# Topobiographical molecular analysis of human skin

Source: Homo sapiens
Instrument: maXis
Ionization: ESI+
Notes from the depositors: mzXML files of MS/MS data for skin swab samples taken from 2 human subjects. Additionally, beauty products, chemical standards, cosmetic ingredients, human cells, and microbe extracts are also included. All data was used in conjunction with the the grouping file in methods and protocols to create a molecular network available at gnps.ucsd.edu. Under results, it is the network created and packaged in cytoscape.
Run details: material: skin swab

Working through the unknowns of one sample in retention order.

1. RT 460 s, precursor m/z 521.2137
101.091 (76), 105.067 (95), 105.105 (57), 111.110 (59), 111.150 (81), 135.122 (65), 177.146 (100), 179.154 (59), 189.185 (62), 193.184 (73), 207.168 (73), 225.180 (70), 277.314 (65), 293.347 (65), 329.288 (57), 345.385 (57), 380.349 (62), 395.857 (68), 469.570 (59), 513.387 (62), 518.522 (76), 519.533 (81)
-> Ion formula probably C28H34NaO8+. This ion alone may not settle the call.

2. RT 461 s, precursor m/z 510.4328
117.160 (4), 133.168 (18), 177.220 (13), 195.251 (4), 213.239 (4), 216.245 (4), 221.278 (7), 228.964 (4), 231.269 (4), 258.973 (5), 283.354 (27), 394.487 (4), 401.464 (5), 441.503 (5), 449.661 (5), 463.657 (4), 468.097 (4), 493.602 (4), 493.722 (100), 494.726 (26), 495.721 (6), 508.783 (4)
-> The ion is C27H60NO7+. This scan alone may not settle the call. Much of the strong signal is not assigned to this ion.

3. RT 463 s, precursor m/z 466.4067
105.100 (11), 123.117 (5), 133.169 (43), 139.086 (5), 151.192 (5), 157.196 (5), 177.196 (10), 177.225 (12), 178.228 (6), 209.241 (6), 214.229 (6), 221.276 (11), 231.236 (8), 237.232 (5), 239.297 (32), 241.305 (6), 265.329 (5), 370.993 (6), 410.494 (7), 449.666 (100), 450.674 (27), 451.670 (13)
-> Ion formula probably C25H56NO6+. This scan alone may not settle the call. Much of the strong signal is not assigned to this ion.
